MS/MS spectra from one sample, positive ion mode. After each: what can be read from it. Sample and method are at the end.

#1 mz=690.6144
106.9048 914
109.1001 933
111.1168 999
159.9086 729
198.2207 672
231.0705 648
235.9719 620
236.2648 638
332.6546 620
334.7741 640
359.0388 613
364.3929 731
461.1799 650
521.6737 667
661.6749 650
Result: Best ion formula, uncertain: C47H80NO2+. This scan alone may not settle the call. Elutes at 4356 s.

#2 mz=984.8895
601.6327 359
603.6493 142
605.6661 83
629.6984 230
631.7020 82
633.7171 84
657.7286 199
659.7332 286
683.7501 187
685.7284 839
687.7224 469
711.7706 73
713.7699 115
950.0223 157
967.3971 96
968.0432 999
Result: Best ion formula, uncertain: C63H118NO6+. Elutes at 4378 s.

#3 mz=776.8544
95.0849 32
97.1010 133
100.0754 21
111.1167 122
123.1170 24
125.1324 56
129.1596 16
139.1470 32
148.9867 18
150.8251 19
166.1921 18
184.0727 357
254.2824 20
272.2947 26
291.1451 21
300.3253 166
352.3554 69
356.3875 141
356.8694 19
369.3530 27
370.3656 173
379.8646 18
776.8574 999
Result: Low-mass fragments fit 139.1470 C10H19+, 125.1324 C9H17+, 123.1170 C9H15+, 111.1167 C8H15+, 100.0754 C5H10NO+, 97.1010 C7H13+, 95.0849 C7H11+. Elutes at 4379 s.

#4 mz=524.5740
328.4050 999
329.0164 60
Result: Ion formula C35H74NO+; adduct and structure open. This scan alone may not settle the call. Elutes at 4357 s.

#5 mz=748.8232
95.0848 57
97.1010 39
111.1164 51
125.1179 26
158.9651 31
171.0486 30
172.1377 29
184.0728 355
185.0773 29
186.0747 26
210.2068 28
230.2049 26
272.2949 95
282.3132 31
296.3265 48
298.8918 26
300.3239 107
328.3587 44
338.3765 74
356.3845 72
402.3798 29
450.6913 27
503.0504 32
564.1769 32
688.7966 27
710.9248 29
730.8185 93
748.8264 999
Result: Low-mass fragments fit 111.1164 C8H15+, 97.1010 C7H13+, 95.0848 C7H11+. Elutes at 4403 s.

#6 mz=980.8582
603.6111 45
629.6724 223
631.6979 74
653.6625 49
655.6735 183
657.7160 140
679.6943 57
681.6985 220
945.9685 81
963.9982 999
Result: Best ion formula, uncertain: C63H114NO6+. This scan alone may not settle the call. Some main peaks are unassigned, so the spectrum may be mixed. Elutes at 4326 s.

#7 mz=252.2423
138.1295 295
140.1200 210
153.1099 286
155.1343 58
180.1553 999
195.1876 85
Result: Ion formula C15H30N3+; adduct and structure open. This scan alone may not settle the call. Some main peaks are unassigned, so the spectrum may be mixed. Elutes at 4349 s.

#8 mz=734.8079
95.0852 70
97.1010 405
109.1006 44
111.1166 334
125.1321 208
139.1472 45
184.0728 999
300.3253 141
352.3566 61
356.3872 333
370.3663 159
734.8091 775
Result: Low-mass fragments fit 125.1321 C9H17+, 111.1166 C8H15+, 97.1010 C7H13+, 95.0852 C7H11+. Elutes at 4343 s.

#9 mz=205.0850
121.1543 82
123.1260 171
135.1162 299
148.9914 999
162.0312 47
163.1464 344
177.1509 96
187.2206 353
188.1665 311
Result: Best ion formula, uncertain: C12H13O3+. This scan alone may not settle the call. Some main peaks are unassigned, so the spectrum may be mixed. Elutes at 4409 s.

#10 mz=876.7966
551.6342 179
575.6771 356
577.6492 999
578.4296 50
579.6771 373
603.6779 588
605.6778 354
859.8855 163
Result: Ion formula C55H106NO6+; adduct and structure open. Likely class: Glycerolipids. This scan alone may not settle the call. Elutes at 4310 s.

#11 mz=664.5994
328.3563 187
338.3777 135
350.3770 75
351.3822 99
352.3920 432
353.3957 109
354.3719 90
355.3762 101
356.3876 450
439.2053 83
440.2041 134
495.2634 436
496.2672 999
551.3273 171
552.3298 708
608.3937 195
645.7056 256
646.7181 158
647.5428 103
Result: Best ion formula, uncertain: C45H78NO2+. This scan alone may not settle the call. Elutes at 4341 s.

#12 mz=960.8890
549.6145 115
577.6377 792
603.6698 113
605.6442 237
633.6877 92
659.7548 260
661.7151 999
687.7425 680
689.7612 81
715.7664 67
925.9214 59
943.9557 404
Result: Best ion formula, uncertain: C61H118NO6+. Elutes at 4401 s.

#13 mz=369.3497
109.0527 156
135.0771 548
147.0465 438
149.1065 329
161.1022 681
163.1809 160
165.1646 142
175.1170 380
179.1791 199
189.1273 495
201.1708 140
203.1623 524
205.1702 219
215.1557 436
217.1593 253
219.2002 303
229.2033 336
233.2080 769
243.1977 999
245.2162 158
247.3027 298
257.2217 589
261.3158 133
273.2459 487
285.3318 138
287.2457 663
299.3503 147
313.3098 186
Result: Ion formula C27H45+; adduct and structure open. This scan alone may not settle the call. Some main peaks are unassigned, so the spectrum may be mixed. Elutes at 4394 s.

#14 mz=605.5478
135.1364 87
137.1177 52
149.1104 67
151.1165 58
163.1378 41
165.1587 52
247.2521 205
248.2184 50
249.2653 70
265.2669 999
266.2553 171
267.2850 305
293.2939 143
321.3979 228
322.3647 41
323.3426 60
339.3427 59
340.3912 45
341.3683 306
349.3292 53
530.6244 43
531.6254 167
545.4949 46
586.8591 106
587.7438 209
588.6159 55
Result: Ion formula C39H73O4+; adduct and structure open. This scan alone may not settle the call. Elutes at 4339 s.

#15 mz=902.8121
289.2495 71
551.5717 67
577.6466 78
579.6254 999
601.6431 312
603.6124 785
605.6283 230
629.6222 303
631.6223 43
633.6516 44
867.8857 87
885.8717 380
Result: Assigned ions: 633.6516 C43H85O2+, 629.6222 C43H81O2+. Best ion formula, uncertain: C57H108NO6+. Elutes at 4319 s.

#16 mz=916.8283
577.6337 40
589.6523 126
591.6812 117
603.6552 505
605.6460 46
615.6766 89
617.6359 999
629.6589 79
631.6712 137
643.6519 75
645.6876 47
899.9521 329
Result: Peaks explained: 631.6712 C44H87O+, 591.6812 C42H87+. Best ion formula, uncertain: C58H110NO6+. Elutes at 4318 s.

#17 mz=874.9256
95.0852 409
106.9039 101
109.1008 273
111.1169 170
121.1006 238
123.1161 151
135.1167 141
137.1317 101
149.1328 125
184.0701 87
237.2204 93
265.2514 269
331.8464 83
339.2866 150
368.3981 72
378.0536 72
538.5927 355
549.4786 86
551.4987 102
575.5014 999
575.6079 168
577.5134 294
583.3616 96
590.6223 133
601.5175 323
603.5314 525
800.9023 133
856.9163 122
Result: Losses from the precursor: H2O to 856.9163. Low-mass fragments fit 149.1328 C11H17+, 137.1317 C10H17+, 135.1167 C10H15+, 123.1161 C9H15+, 121.1006 C9H13+, 111.1169 C8H15+, 109.1008 C8H13+, 95.0852 C7H11+. Elutes at 4397 s.

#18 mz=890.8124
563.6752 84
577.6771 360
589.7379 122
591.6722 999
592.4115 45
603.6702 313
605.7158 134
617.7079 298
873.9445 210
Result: Best ion formula, uncertain: C56H108NO6+. Elutes at 4311 s.

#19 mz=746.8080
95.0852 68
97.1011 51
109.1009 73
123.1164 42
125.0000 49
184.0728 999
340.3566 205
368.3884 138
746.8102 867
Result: Low-mass fragments fit 109.1009 C8H13+, 97.1011 C7H13+, 95.0852 C7H11+. Elutes at 4384 s.

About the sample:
Species: Homo sapiens
Instrument: LTQ Orbitrap Velos
Study design: Primary human airway epithelial cells were infected with icMERS-CoV or mock-infected and collected over a time course (0 to 48 h) for lipidomics. The design allows comparison of infected versus mock cells at matched time points.
Treatment: mock infection
Method: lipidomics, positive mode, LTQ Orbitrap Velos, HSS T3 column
Extract: MPLEx chloroform/methanol, organic phase
Material: primary human airway epithelial cells
Time: 12 h
Project: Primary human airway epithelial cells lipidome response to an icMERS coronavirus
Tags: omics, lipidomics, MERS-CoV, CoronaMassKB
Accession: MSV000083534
